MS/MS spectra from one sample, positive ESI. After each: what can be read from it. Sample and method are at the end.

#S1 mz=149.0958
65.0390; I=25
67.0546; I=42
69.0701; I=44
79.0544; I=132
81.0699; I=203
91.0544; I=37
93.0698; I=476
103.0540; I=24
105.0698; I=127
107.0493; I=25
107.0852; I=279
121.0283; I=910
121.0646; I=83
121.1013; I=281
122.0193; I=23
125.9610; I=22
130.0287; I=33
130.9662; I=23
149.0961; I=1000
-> Ion formula C10H13O+; adduct and structure open. Estimated probability 1.00. RT 333 s.
Candidates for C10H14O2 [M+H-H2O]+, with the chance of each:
Perillic acid, C=C(C)C1CC=C(C(=O)O)CC1 14%
not listed 86%
Peak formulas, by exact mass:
67.0546: C5H7+ (loss of C5H6O)
69.0701: C5H9+ (loss of C5H4O)
79.0544: C6H7+ (loss of C4H6O)
81.0699: C6H9+ (loss of C4H4O)
91.0544: C7H7+ (loss of C3H6O)
93.0698: C7H9+ (loss of C3H4O)
105.0698: C8H9+ (loss of C2H4O)
107.0852: C8H11+ (loss of C2H2O)
121.0646: C8H9O+ (loss of C2H4)
121.1013: C9H13+ (loss of CO)
149.0961: precursor

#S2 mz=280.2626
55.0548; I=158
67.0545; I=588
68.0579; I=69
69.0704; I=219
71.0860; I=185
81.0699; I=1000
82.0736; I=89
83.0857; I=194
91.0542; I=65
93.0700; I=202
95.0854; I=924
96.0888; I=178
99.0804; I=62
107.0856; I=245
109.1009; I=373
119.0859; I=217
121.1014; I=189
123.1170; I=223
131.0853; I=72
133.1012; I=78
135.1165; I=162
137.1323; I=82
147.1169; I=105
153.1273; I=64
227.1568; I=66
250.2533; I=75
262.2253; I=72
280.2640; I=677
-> A weak lead: SPB 18:2;O2, C18H35NO2, [M+H-H2O]+. Estimated probability 0.63. RT 337 s.
Peak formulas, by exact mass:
55.0548: C4H7+
67.0545: C5H7+
69.0704: C5H9+
71.0860: C5H11+
81.0699: C6H9+ (loss of C12H25NO)
83.0857: C6H11+ (loss of C12H23NO)
91.0542: C7H7+ (loss of C11H27NO)
93.0700: C7H9+ (loss of C11H25NO)
95.0854: C7H11+ (loss of C11H23NO)
99.0804: C6H11O+ (loss of C12H23N)
107.0856: C8H11+ (loss of C10H23NO)
109.1009: C8H13+ (loss of C10H21NO)
119.0859: C9H11+ (loss of C9H23NO)
121.1014: C9H13+ (loss of C9H21NO)
123.1170: C9H15+ (loss of C9H19NO)
131.0853: C10H11+ (loss of C8H23NO)
133.1012: C10H13+ (loss of C8H21NO)
135.1165: C10H15+ (loss of C8H19NO)
137.1323: C10H17+ (loss of C8H17NO)
147.1169: C11H15+ (loss of C7H19NO)
153.1273: C10H17O+ (loss of C8H17N)
250.2533: C17H32N+ (loss of CH2O)
280.2640: precursor

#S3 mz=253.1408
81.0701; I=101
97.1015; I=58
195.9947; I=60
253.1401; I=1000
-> Best ion formula, uncertain: C12H22NaO4+. Estimated probability 0.56. RT 339 s.
Peak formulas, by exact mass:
81.0701: C6H9+ (loss of C6H13NaO4)
97.1015: C7H13+ (loss of C5H9NaO4)
253.1401: precursor

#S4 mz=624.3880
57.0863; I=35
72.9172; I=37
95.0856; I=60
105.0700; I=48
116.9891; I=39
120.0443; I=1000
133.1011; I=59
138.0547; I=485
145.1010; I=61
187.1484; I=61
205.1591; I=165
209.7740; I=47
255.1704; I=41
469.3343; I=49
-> Likely formula C37H53NO7 ([M+H]+, ion C37H54NO7+). Estimated probability 0.87. RT 349 s.
Peak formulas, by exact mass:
95.0856: C7H11+
105.0700: C8H9+
120.0443: C7H6NO+
133.1011: C10H13+
138.0547: C7H8NO2+
145.1010: C11H13+
187.1484: C14H19+
205.1591: C14H21O+

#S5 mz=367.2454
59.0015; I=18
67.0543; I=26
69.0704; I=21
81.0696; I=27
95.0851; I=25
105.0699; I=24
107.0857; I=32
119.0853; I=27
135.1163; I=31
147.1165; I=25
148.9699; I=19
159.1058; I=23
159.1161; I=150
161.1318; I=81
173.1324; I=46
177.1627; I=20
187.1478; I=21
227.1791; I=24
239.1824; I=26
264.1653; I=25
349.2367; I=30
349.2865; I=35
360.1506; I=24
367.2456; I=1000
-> Best ion formula, uncertain: C21H35O5+. Estimated probability 0.67. RT 350 s.
Peak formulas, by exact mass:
67.0543: C5H7+
69.0704: C5H9+
81.0696: C6H9+
95.0851: C7H11+
105.0699: C8H9+
107.0857: C8H11+
119.0853: C9H11+
135.1163: C10H15+
147.1165: C11H15+
159.1161: C12H15+
161.1318: C12H17+
173.1324: C13H17+ (loss of C8H18O5)
177.1627: C13H21+ (loss of C8H14O5)
187.1478: C14H19+ (loss of C7H16O5)
349.2367: C21H33O4+ (loss of H2O)
367.2456: precursor

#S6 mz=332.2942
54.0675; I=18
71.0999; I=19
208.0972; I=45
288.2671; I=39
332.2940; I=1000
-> Best ion formula, uncertain: C22H38NO+. RT 354 s.

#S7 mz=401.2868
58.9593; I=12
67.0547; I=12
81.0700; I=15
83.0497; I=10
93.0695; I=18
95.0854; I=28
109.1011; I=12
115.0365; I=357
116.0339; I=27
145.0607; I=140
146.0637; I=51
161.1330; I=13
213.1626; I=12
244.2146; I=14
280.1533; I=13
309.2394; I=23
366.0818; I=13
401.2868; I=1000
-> Likely formula C20H42O6 ([M+Na]+, ion C20H42NaO6+). This scan alone may not settle the call. Estimated probability 0.80. RT 364 s.
Peak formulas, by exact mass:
81.0700: C6H9+
93.0695: C7H9+
95.0854: C7H11+
115.0365: C3H8NaO3+
309.2394: C17H34NaO3+ (loss of C3H8O3)
401.2868: precursor

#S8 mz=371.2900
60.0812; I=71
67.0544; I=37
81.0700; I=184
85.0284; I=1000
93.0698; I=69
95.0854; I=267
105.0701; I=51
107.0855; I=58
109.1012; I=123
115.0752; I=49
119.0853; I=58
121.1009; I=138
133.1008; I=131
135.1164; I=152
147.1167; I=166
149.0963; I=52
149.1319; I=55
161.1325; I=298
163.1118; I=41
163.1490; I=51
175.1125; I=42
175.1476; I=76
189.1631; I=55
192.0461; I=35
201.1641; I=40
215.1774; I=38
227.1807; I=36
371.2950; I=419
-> Tentative formulas, best first: C20H39N2O4+ (97% of fragment height). Top candidate: [M+H]+ of C20H38N2O4. If C20H39N2O4+: fragment formulas: 201.1641 C15H21+, 189.1631 C14H21+, 175.1476 C13H19+, 175.1125 C12H15O+, 163.1490 C12H19+, 163.1118 C11H15O+, 161.1325 C12H17+, 149.1319 C11H17+, 149.0963 C10H13O+, 147.1167 C11H15+, 135.1164 C10H15+, 133.1008 C10H13+, 121.1009 C9H13+, 119.0853 C9H11+, 115.0752 C6H11O2+, 109.1012 C8H13+, 107.0855 C8H11+, 105.0701 C8H9+, 95.0854 C7H11+, 93.0698 C7H9+, 85.0284 C4H5O2+, 81.0700 C6H9+, 60.0812 C3H10N+. RT 364 s.

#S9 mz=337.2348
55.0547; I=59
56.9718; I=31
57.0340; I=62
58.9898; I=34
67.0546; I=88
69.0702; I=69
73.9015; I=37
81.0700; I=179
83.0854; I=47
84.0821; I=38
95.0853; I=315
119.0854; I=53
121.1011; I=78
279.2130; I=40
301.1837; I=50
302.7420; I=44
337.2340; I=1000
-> Low-mass fragments fit 121.1011 C9H13+, 119.0854 C9H11+, 95.0853 C7H11+, 83.0854 C6H11+, 81.0700 C6H9+, 69.0702 C5H9+, 67.0546 C5H7+, 57.0340 C3H5O+, 55.0547 C4H7+. RT 364 s.

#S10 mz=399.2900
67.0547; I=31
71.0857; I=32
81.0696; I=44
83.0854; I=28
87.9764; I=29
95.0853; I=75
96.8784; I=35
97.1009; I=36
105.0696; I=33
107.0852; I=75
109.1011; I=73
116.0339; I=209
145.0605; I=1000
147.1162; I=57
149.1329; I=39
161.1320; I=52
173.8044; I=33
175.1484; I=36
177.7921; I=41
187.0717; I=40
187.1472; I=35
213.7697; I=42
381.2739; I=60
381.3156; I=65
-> Low-mass fragments fit 161.1320 C12H17+, 147.1162 C11H15+, 145.0605 C5H9N2O3+, 116.0339 C4H6NO3+, 109.1011 C8H13+, 107.0852 C8H11+, 95.0853 C7H11+. RT 365 s.

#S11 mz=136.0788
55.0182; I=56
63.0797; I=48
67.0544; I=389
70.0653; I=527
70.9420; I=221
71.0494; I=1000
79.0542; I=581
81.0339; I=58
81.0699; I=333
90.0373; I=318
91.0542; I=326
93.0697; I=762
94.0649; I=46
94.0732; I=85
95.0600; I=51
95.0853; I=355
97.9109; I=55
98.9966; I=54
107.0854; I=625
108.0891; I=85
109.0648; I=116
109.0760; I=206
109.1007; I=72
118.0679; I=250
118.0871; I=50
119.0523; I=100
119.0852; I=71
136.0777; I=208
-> Likely formula C5H13NOS ([M+H]+, ion C5H14NOS+). RT 366 s.

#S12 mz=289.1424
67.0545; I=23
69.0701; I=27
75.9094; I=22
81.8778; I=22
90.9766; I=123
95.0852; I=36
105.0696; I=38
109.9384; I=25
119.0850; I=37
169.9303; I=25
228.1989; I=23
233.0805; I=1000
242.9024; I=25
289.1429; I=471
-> Best ion formula, uncertain: C17H21O4+. This scan alone may not settle the call. Estimated probability 0.81. RT 371 s.
Peak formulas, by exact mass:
233.0805: C13H13O4+ (loss of C4H8)
289.1429: precursor

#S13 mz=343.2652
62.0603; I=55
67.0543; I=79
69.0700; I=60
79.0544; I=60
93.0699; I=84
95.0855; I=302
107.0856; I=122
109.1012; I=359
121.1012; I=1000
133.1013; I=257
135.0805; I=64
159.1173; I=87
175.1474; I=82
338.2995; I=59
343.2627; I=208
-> Tentative formulas, best first: C20H39O2S+ (91% of fragment height). Top candidate: [M+H]+ of C20H38O2S. If C20H39O2S+: fragments: 175.1474 C13H19+, 159.1173 C12H15+, 135.0805 C9H11O+, 133.1013 C10H13+, 121.1012 C9H13+, 109.1012 C8H13+, 107.0856 C8H11+, 95.0855 C7H11+, 93.0699 C7H9+, 79.0544 C6H7+, 69.0700 C5H9+, 67.0543 C5H7+. RT 379 s.

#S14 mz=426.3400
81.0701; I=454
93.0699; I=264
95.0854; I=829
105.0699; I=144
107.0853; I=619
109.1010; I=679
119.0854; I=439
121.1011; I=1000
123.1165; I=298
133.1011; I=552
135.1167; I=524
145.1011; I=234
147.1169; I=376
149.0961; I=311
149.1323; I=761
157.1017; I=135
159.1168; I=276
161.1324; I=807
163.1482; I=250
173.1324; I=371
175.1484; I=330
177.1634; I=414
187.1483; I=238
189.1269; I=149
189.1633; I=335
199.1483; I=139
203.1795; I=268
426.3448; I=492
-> Tentative formulas, best first: C25H48NO2S+ (100% of fragment height). Top candidate: [M+H]+ of C25H47NO2S. If C25H48NO2S+: assigned ions: 203.1795 C15H23+, 199.1483 C15H19+, 189.1633 C14H21+, 189.1269 C13H17O+, 187.1483 C14H19+, 177.1634 C13H21+, 175.1484 C13H19+, 173.1324 C13H17+, 163.1482 C12H19+, 161.1324 C12H17+, 159.1168 C12H15+, 157.1017 C12H13+, 149.1323 C11H17+, 149.0961 C10H13O+, 147.1169 C11H15+, 145.1011 C11H13+, 135.1167 C10H15+, 133.1011 C10H13+, 123.1165 C9H15+, 121.1011 C9H13+, 119.0854 C9H11+, 109.1010 C8H13+, 107.0853 C8H11+, 105.0699 C8H9+, 95.0854 C7H11+, 93.0699 C7H9+, 81.0701 C6H9+. RT 383 s.

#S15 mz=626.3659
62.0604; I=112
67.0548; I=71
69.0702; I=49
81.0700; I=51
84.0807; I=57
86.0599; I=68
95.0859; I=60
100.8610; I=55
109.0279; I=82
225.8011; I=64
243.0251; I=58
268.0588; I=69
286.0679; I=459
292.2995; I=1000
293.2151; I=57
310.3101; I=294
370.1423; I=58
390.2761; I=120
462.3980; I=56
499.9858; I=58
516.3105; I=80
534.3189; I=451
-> Best ion formula, uncertain: C29H57NO11P+. Estimated probability 0.57. RT 384 s.
Peak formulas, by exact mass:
62.0604: C2H8NO+
67.0548: C5H7+
69.0702: C5H9+
81.0700: C6H9+
84.0807: C5H10N+
86.0599: C4H8NO+
95.0859: C7H11+
109.0279: C6H5O2+
243.0251: C6H12O8P+
268.0588: C8H15NO7P+
286.0679: C8H17NO8P+
292.2995: C20H38N+
310.3101: C20H40NO+
390.2761: C20H41NO4P+
534.3189: C26H49NO8P+ (loss of C3H8O3)

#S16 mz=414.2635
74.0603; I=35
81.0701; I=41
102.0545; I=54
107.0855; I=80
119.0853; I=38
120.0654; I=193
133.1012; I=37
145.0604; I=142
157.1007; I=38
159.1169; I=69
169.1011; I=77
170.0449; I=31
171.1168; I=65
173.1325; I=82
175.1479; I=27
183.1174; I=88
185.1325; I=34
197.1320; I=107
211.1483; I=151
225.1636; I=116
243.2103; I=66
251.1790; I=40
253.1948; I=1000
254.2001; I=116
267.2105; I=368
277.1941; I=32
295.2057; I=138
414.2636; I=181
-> Best ion formula, uncertain: C25H36NO4+. Estimated probability 0.80. RT 385 s.
Peak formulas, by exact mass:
81.0701: C6H9+
102.0545: C4H8NO2+
107.0855: C8H11+
120.0654: C4H10NO3+
159.1169: C12H15+
169.1011: C13H13+
171.1168: C13H15+
173.1325: C13H17+
183.1174: C14H15+
197.1320: C15H17+
211.1483: C16H19+
225.1636: C17H21+ (loss of C8H15NO4)
243.2103: C18H27+ (loss of C7H9NO4)
251.1790: C19H23+ (loss of C6H13NO4)
253.1948: C19H25+ (loss of C6H11NO4)
267.2105: C20H27+ (loss of C5H9NO4)
295.2057: C21H27O+ (loss of C4H9NO3)
414.2636: precursor

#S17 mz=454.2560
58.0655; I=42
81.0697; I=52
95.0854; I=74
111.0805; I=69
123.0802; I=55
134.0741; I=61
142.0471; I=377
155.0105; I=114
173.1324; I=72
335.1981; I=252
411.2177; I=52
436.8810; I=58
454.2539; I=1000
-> Best ion formula, uncertain: C25H37NNaO5+. Estimated probability 0.55. RT 385 s.
Peak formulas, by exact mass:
58.0655: C3H8N+
81.0697: C6H9+
95.0854: C7H11+
111.0805: C7H11O+
123.0802: C8H11O+
142.0471: C4H9NNaO3+
173.1324: C13H17+
335.1981: C21H28NaO2+ (loss of C4H9NO3)
454.2539: precursor

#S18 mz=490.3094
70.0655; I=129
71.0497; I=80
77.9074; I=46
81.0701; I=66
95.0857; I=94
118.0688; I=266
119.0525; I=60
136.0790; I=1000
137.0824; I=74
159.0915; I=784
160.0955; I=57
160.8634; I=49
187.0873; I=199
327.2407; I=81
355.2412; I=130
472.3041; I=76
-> Low-mass fragments fit 159.0915 C10H11N2+, 95.0857 C7H11+, 81.0701 C6H9+, 71.0497 C4H7O+, 70.0655 C4H8N+. Commonly read as 159.0915 (tryptophan immonium), though other structures fit. RT 386 s.

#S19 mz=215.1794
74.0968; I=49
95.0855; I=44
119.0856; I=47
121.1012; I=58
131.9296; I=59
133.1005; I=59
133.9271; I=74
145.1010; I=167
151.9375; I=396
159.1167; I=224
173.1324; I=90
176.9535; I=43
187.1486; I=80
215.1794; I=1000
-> Ion formula C16H23+; adduct and structure open. Estimated probability 1.00. RT 386 s.
Peak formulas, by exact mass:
95.0855: C7H11+ (loss of C9H12)
119.0856: C9H11+ (loss of C7H12)
121.1012: C9H13+ (loss of C7H10)
133.1005: C10H13+ (loss of C6H10)
145.1010: C11H13+ (loss of C5H10)
159.1167: C12H15+ (loss of C4H8)
173.1324: C13H17+ (loss of C3H6)
187.1486: C14H19+ (loss of C2H4)
215.1794: precursor

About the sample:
Source: Mus musculus
Instrument: Q Exactive
Study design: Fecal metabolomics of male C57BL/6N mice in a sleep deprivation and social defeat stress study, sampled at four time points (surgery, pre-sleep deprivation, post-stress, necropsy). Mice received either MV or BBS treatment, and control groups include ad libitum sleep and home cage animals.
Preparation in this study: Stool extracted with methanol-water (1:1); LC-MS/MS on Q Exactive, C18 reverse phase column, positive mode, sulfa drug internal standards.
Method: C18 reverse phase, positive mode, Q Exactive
Extract: methanol-water (1:1)
Time: surgery
Latitude and longitude as deposited: 42.06 N, 87.67 W
Treatment: MV
Sleep: ad libitum
Material: stool
Strain: C57BL/6N
Title: ONR Primary - Stool
Keywords: sleep, GNPS, ONR, Stool, Metabolomics
